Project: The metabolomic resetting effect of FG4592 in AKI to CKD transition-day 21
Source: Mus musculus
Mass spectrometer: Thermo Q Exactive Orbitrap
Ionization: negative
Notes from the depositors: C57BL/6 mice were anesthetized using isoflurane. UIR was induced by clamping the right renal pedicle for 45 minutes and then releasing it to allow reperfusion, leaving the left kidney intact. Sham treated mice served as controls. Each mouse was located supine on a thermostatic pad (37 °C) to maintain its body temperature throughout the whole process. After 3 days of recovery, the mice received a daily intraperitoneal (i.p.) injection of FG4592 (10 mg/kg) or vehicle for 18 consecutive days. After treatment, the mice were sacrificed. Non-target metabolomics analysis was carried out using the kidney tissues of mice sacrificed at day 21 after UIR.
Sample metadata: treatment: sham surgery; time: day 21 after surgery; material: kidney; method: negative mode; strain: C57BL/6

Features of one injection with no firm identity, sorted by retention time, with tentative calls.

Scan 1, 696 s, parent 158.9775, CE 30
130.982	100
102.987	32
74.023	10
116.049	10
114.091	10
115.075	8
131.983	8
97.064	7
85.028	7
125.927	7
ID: Mass differences fit CO to 130.982. The spectrum may be mixed.

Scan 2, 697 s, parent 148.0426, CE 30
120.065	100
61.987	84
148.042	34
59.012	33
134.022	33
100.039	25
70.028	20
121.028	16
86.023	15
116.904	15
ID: Mass differences fit CH4S to 100.039. Low-mass fragments fit 86.023 C3H4NO2-, 70.028 C3H4NO-, 59.012 C2H3O2-.

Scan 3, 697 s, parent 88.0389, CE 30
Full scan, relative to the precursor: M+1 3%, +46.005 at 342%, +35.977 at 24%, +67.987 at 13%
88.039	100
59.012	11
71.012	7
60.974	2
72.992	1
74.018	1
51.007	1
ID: Mass differences fit NH3 to 71.012. Formula candidates: C3H6NO2- 0.84. The first would be C3H7NO2 as [M-H]-. Assuming C3H6NO2-: fragment formulas: 71.012 C3H3O2-, 59.012 C2H3O2-.

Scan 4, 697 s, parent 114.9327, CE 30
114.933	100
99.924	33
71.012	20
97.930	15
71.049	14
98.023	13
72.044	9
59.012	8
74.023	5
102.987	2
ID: Not annotated. The spectrum may be mixed.

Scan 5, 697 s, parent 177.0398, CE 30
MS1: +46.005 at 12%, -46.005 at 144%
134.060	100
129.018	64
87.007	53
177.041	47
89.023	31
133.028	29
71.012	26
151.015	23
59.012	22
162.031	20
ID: Ion formula C6H9O6-; adduct and structure open.

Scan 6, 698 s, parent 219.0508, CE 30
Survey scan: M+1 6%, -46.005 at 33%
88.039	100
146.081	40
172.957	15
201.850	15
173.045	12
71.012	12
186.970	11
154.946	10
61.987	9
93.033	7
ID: Mass differences fit CH2O2 to 173.045. Low-mass fragments fit 88.039 C3H6NO2-, 71.012 C3H3O2-.

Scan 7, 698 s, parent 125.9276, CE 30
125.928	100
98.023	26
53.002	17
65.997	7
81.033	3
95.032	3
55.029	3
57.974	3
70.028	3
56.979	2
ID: Unassigned. The spectrum may be mixed.

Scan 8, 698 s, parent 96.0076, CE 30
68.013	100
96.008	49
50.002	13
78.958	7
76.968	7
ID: Mass differences fit CO to 68.013, CH2O2 to 50.002. Low-mass fragments fit 68.013 C3H2NO-.

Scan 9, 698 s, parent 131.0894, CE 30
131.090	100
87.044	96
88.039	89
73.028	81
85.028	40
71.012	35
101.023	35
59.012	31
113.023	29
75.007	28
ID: Unknown. The spectrum may be mixed.

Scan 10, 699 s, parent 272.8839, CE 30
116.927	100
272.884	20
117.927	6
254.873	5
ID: Reads as inorganic or metal-containing ion. This scan alone may not settle the call. (p = 0.78)

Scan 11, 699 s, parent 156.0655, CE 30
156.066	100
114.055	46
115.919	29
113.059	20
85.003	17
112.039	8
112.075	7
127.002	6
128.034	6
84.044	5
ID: [M-H]- of C7H11NO3; best candidate, uncertain: N-acetylproline, CC(=O)N1CCCC1C(=O)O. (p = 0.64) The spectrum may be mixed.
Annotated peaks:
- 156.066 C7H10NO3- (precursor)
- 128.034 C5H6NO3- (C2H4 lost)
- 114.055 C5H8NO2- (C2H2O lost)
- 113.059 C6H9O2- (HNCO lost)
- 112.075 C6H10NO- (CO2 lost)
- 112.039 C5H6NO2- (C2H4O lost)
- 84.044 C4H6NO- (C3H4O2 lost)
Candidates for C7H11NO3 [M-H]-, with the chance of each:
- N-acetylproline, CC(=O)N1CCCC1C(=O)O 64%
- none of these 36%

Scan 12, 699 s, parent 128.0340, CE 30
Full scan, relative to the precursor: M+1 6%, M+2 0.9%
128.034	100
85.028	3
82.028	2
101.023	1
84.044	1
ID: Ion formula C5H6NO3-; adduct and structure open. This scan alone may not settle the call. (p = 0.90).
Annotated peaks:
- 128.034 C5H6NO3- (precursor)
- 101.023 C4H5O3- (HCN lost)
- 85.028 C4H5O2- (HNCO lost)
- 84.044 C4H6NO- (CO2 lost)
- 82.028 C4H4NO- (CH2O2 lost)

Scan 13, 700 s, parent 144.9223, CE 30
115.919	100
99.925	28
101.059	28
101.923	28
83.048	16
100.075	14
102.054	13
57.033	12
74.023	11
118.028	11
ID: Probably not a sample metabolite as such: iron adduct ion, FeC2HO4-. (p = 0.87) The spectrum may be mixed.

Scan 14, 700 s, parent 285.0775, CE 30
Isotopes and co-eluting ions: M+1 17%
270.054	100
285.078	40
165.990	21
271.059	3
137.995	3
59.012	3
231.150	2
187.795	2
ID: Probably not a sample metabolite as such: iron adduct ion, FeC13H20NONa-. (p = 0.64)

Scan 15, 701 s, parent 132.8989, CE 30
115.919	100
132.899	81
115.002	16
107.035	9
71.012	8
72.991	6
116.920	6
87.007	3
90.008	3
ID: No annotation. The spectrum may be mixed.

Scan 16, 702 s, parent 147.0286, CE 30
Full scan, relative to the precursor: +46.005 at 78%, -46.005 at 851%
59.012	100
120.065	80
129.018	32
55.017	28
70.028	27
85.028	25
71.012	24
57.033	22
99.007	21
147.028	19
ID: Tentative composition C5H7O5-. (p = 0.71).
Annotated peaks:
- 147.028 C5H7O5- (precursor)
- 129.018 C5H5O4- (H2O lost)
- 99.007 C4H3O3- (CH4O2 lost)
- 85.028 C4H5O2- (CH2O3 lost)
- 71.012 C3H3O2- (C2H4O3 lost)
- 59.012 C2H3O2- (C3H4O3 lost)
- 57.033 C3H5O- (C2H2O4 lost)
- 55.017 C3H3O- (C2H4O4 lost)

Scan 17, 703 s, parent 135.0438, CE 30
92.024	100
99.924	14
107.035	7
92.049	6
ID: C8H7O2-; most likely C8H8O2 as [M-H]-. No structure assigned. (p = 0.87) The spectrum may be mixed.
Candidates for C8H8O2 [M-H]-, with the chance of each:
- Phenylacetic acid, O=C(O)Cc1ccccc1 12%
- 4-Hydroxyacetophenone, CC(=O)c1ccc(O)cc1 7%
- 3-Hydroxyacetophenone, CC(=O)c1cccc(O)c1 6%
- CC(O)=C1C=CC=CC1=O 4%
- 4-Methylbenzoic acid, Cc1ccc(C(=O)O)cc1 3%
- none of these 68%

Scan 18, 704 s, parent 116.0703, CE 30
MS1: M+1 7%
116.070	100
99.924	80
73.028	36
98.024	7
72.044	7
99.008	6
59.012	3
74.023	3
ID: C5H10NO2-; most likely C5H11NO2 as [M-H]-. No structure assigned.

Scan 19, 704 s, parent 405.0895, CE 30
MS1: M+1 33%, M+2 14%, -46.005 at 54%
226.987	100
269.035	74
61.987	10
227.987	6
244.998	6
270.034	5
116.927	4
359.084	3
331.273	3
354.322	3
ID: Formula candidates: C13H17N4O11- 0.23.

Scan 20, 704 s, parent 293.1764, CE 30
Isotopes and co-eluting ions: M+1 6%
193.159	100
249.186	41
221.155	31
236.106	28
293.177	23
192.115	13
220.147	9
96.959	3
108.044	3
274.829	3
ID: C17H25O4-; most likely C17H26O4 as [M-H]-. No structure assigned. (p = 0.82).
Annotated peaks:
- 249.186 C16H25O2- (CO2 lost)
- 221.155 C14H21O2- (C3H4O2 lost)
- 193.159 C13H21O-

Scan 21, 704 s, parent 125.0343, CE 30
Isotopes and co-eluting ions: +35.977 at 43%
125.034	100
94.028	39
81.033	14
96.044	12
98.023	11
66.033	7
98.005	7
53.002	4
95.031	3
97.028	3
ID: C5H5N2O2-; most likely C5H6N2O2 as [M-H]-. No structure assigned.

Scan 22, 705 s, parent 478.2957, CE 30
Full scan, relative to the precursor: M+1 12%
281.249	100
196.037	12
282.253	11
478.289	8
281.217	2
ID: Ion formula C23H45NO7P-; adduct and structure open.

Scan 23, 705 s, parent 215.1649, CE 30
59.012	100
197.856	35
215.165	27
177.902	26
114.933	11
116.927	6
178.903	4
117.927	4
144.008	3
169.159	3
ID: [M-H]- of C12H24O3; a weak lead is 3-hydroxylauric acid, CCCCCCCCCC(O)CC(=O)O or something close to it. (p = 0.67) The spectrum may be mixed.
Annotated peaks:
- 215.165 C12H23O3- (precursor)
- 59.012 C2H3O2-
Candidates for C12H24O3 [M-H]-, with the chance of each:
- 3-hydroxylauric acid, CCCCCCCCCC(O)CC(=O)O 67%
- none of these 33%

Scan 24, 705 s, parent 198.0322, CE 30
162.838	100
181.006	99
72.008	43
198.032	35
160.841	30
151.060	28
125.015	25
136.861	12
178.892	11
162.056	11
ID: C9H9ClNO2-; most likely C9H10ClNO2 as [M-H]-. No structure assigned. (p = 0.93).
Annotated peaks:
- 198.032 C9H9ClNO2- (precursor)
- 181.006 C9H6ClO2- (NH3 lost)
- 162.056 C9H8NO2- (HCl lost)
- 125.015 C7H6Cl- (C2H3NO2 lost)
- 72.008 C2H2NO2-
Candidates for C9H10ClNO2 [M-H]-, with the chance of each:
- 2-Chloro-phenylalanine, NC(Cc1ccccc1Cl)C(=O)O 36%
- Fenclonine, NC(Cc1ccc(Cl)cc1)C(=O)O 28%
- 3-chloro-phenylalanine, NC(Cc1cccc(Cl)c1)C(=O)O 5%
- none of these 31%

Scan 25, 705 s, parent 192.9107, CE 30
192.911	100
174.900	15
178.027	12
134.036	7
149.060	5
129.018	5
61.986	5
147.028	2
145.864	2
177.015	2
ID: Mass differences fit H2O to 174.900.

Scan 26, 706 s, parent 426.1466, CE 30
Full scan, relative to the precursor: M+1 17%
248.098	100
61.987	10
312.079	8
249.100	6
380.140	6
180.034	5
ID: Formula candidates: C22H24N3O4S- 0.48.

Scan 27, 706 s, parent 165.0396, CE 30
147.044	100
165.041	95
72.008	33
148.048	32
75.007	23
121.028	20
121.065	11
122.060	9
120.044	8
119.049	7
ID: Ion formula C5H9O6-; adduct and structure open. The spectrum may be mixed.

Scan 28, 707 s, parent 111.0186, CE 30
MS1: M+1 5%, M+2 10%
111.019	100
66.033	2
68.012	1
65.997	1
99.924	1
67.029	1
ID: C4H3N2O2-; most likely C4H4N2O2 as [M-H]-. No structure assigned. (p = 0.84).
Annotated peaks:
- 111.019 C4H3N2O2- (precursor)
- 68.012 C3H2NO- (HNCO lost)
- 67.029 C3H3N2- (CO2 lost)
- 65.997 C3NO- (CH3NO lost)
Candidates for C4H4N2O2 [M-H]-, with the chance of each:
- 4-hydroxy-1H-pyrimidin-6-one, O=c1cc(O)nc[nH]1 14%
- Uracil, O=c1cc[nH]c(=O)[nH]1 10%
- none of these 76%

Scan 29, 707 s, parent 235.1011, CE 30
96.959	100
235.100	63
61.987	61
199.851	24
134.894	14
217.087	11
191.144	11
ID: Tentative composition C10H19O4S-. This scan alone may not settle the call. (p = 0.74).
Annotated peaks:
- 235.100 C10H19O4S- (precursor)
- 217.087 C10H17O3S- (H2O lost)
- 96.959 HO4S-

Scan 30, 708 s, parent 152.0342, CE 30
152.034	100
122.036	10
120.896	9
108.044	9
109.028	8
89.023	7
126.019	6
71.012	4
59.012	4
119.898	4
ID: Tentative composition C7H6NO3-.
